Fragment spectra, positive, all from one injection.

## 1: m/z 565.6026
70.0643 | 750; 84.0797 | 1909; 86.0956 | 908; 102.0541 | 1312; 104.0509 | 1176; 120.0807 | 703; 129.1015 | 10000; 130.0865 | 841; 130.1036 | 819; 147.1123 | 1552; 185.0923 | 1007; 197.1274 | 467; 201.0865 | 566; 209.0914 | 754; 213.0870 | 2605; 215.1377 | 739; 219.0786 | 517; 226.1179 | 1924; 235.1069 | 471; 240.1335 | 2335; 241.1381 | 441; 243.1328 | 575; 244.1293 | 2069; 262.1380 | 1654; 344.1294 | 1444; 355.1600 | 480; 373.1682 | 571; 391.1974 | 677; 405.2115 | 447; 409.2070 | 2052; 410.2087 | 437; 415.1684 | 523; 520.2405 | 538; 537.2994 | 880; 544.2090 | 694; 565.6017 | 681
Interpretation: Small ions: 147.1123 C6H15N2O2+, 120.0807 C8H10N+, 102.0541 C4H8NO2+, 86.0956 C5H12N+, 84.0797 C5H10N+, 70.0643 C4H8N+. No confident formula. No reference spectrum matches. RT 3.3 min.

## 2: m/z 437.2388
70.0638 | 386; 110.0714 | 835 (C5H8N3+); 120.0808 | 3940 (C8H10N+); 121.0830 | 390; 129.0988 | 386; 181.0604 | 463 (C8H9N2O3+); 191.1173 | 1471 (C11H15N2O+); 201.1203 | 631; 213.0885 | 458 (C12H11N3O+•); 217.0805 | 390 (C8H13N2O5+); 219.1084 | 526 (C7H15N4O4+); 437.2362 | 10000 (precursor)
Interpretation: Ion C21H33N4O6+, likely [M+H]+ of C21H32N4O6; structure open. This scan alone may not settle the call. RT 3.0 min.

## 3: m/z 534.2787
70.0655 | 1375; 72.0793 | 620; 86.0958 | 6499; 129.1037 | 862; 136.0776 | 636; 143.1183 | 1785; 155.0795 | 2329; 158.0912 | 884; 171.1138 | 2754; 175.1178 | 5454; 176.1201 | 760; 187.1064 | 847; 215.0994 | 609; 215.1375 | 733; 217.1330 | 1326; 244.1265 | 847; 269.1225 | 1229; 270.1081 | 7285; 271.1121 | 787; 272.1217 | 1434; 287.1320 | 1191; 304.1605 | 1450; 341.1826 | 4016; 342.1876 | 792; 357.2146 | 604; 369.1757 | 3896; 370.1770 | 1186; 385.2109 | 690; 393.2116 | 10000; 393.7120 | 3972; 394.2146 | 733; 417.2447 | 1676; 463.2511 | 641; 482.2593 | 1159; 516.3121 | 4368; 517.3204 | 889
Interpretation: Small ions: 158.0912 C6H12N3O2+, 86.0958 C5H12N+, 70.0655 C4H8N+. No confident formula. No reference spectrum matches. RT 3.4 min.

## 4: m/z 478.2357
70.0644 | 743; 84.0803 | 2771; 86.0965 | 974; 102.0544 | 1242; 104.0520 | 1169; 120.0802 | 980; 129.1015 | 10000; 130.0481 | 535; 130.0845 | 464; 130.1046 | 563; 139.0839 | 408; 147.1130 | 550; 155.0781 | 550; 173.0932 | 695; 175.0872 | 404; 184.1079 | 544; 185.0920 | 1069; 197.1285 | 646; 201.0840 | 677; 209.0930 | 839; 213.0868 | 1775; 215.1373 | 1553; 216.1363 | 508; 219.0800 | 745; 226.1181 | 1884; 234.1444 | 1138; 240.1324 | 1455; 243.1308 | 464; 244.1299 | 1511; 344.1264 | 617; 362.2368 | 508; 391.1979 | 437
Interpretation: Small ions: 120.0802 C8H10N+, 102.0544 C4H8NO2+, 86.0965 C5H12N+, 84.0803 C5H10N+, 70.0644 C4H8N+. No confident formula. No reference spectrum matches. RT 3.1 min.

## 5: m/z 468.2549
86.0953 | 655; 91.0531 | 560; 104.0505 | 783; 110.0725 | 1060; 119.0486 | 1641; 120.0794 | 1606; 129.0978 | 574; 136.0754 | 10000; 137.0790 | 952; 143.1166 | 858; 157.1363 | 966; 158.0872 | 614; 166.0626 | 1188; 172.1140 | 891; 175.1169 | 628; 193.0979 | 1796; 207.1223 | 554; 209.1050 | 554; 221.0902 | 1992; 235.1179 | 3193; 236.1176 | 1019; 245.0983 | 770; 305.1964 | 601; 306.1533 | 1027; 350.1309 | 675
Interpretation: Small ions: 136.0754 C8H10NO+, 91.0531 C7H7+, 86.0953 C5H12N+. No confident formula. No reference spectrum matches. RT 3.5 min.

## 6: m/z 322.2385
122.0606 | 355; 123.0658 | 508; 136.0765 | 797; 179.1304 | 1147 (C11H17NO+•); 262.2145 | 797 (C17H28NO+ (loss of C2H4O2)); 290.2109 | 4475 (C18H28NO2+ (loss of CH4O)); 291.2169 | 891; 322.2379 | 10000 (precursor)
Interpretation: [M+H]+ of C19H31NO3; a weak lead is methyl 12-(5-hydroxy-6-methyl-2-pyridinyl)dodecanoate, COC(=O)CCCCCCCCCCCc1ccc(O)c(C)n1 or something close to it. RT 4.8 min.
Chance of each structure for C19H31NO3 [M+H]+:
methyl 12-(5-hydroxy-6-methyl-2-pyridinyl)dodecanoate, COC(=O)CCCCCCCCCCCc1ccc(O)c(C)n1, p=0.27
something else, p=0.73

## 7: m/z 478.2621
86.0967 | 5000 (C5H12N+); 133.0828 | 6133; 136.0740 | 7202 (C6H8N4+•); 143.1176 | 4880 (C7H15N2O+); 215.1360 | 4702 (C8H20N2NaO3+); 393.2099 | 10000
Interpretation: Ion C21H37N5NaO6+, likely [M+Na]+ of C21H37N5O6; structure open. Another ion of the same compound would help confirm this. RT 3.1 min.

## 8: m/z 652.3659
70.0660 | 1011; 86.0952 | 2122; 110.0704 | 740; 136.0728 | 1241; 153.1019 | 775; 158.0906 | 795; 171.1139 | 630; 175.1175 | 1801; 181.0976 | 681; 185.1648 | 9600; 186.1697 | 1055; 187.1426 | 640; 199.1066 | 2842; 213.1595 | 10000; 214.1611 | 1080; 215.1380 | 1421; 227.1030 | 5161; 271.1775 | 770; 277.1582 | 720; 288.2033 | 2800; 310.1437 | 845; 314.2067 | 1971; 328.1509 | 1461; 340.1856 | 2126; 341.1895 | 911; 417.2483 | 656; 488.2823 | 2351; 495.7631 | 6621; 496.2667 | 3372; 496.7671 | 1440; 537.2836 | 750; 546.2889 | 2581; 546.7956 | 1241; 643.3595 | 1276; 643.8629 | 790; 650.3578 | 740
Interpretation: Small ions: 153.1019 C8H13N2O+, 110.0704 C5H8N3+. No confident formula. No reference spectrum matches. RT 3.7 min.

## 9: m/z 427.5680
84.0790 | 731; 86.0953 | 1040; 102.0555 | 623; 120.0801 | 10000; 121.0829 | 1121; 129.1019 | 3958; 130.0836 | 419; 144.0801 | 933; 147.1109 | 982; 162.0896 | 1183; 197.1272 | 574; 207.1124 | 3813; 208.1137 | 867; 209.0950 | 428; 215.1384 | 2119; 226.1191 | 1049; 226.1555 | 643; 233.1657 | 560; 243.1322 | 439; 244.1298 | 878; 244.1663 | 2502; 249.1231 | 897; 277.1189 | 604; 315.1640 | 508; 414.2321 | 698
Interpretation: Small ions: 144.0801 C10H10N+, 129.1019 C6H13N2O+, 120.0801 C8H10N+, 86.0953 C5H12N+. No confident formula. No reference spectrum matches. RT 3.6 min.

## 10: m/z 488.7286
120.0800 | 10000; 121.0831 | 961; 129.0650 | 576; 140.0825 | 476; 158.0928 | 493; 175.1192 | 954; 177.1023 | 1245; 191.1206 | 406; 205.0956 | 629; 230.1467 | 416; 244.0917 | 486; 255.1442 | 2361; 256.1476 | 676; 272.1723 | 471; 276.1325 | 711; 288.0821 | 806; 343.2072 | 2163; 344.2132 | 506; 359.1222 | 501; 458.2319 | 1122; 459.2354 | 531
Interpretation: Small ions: 129.0650 C5H9N2O2+, 120.0800 C8H10N+. No confident formula. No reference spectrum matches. RT 2.5 min.

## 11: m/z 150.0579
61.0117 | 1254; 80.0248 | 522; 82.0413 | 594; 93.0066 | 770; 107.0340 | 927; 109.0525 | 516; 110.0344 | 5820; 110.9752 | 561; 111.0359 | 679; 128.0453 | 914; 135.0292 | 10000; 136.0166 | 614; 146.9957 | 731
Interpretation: Composition C5H12NO2S+; not identified further. Much of the strong signal is not assigned to this ion. RT 0.3 min.

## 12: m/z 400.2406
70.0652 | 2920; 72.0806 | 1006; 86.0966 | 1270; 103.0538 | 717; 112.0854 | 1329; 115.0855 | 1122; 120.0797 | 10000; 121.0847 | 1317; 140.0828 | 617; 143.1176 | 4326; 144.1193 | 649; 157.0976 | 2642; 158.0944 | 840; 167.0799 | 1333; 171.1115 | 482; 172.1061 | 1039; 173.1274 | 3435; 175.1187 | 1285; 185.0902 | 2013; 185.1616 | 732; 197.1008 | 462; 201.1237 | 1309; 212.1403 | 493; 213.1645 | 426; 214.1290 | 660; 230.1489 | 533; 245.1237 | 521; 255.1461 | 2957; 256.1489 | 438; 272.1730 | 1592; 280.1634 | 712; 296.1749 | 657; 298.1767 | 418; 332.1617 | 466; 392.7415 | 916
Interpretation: Small ions: 143.1176 C7H15N2O+, 120.0797 C8H10N+, 115.0855 C5H11N2O+, 103.0538 C8H7+, 86.0966 C5H12N+, 72.0806 C4H10N+, 70.0652 C4H8N+. No confident formula. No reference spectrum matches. RT 3.4 min.

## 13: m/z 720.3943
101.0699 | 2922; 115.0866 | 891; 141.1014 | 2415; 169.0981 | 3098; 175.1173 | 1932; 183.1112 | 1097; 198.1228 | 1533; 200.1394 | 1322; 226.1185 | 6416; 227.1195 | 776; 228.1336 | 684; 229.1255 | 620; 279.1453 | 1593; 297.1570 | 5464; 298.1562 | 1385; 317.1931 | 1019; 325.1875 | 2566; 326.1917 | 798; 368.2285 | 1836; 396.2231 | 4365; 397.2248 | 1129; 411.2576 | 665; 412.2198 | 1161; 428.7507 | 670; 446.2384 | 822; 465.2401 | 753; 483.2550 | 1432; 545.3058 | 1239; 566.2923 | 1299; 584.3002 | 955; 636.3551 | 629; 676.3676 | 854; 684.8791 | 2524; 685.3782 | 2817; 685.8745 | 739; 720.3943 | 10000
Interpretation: Small ions: 115.0866 C5H11N2O+, 101.0699 C4H9N2O+. No confident formula. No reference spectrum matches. RT 3.2 min.

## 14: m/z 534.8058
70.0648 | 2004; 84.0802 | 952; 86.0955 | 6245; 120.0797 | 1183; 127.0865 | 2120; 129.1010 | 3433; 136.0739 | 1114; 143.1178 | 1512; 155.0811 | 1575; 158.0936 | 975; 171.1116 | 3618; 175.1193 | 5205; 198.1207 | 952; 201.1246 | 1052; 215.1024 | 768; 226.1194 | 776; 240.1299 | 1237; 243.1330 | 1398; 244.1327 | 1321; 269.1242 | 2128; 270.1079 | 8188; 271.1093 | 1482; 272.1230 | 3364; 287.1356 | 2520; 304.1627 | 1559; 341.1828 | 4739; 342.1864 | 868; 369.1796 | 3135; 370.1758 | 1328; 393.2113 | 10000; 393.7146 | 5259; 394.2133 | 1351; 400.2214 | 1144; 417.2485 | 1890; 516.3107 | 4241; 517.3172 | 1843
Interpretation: Small ions: 155.0811 C7H11N2O2+, 143.1178 C7H15N2O+, 127.0865 C6H11N2O+, 120.0797 C8H10N+, 86.0955 C5H12N+, 84.0802 C5H10N+, 70.0648 C4H8N+. No confident formula. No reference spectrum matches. RT 3.4 min.

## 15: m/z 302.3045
88.0745 | 636 (C4H10NO+); 102.0901 | 541 (C5H12NO+); 149.0114 | 837; 284.2938 | 1696 (C18H38NO+ (loss of H2O)); 302.3058 | 10000 (precursor)
Interpretation: Ion C18H40NO2+, likely [M+H]+ of C18H39NO2; structure open. RT 6.0 min.
Chance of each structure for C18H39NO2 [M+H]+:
2,2'-(Tetradecylimino)diethanol, CCCCCCCCCCCCCCN(CCO)CCO, p=0.24
something else, p=0.76

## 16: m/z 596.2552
126.0211 | 1364 (C2H8NO3S+); 159.1160 | 477 (C12H15+); 199.1481 | 518 (C15H19+); 208.0637 | 699 (C7H14NO4S+); 209.1303 | 462; 213.1623 | 454 (C16H21+); 227.1414 | 1014 (C16H19O+); 241.1954 | 429; 319.2424 | 1078; 337.2529 | 4851 (C21H37OS+); 338.2545 | 1389; 462.2671 | 10000; 463.2699 | 3093; 464.2657 | 828 (C22H42NO7S+); 480.2779 | 632
Interpretation: [M+H]+ of C26H45NO10S2; a weak lead is 3-Sulfocholyltaurine, CC(CCC(=O)NCCS(=O)(=O)O)C1CCC2C3C(O)CC4CC(OS(=O)(=O)O)CCC4(C)C3CC(O)C12C or something close to it. Class: Steroids and steroid derivatives. RT 4.0 min.
Chance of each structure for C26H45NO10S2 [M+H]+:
3-Sulfocholyltaurine, CC(CCC(=O)NCCS(=O)(=O)O)C1CCC2C3C(O)CC4CC(OS(=O)(=O)O)CCC4(C)C3CC(O)C12C, p=0.40
CC(CCC(=O)NCCS(=O)(=O)O)C1CCC2C3C(OS(=O)(=O)O)CC4CC(O)CCC4(C)C3CC(O)C12C, p=0.13
CC(CCC(=O)NCCS(=O)(=O)O)C1CCC2C3C(OS(=O)(=O)O)C(O)C4CC(O)CCC4(C)C3CCC12C, p=0.06
something else, p=0.41

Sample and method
Sample origin: Mus musculus
Acquired on: impact
This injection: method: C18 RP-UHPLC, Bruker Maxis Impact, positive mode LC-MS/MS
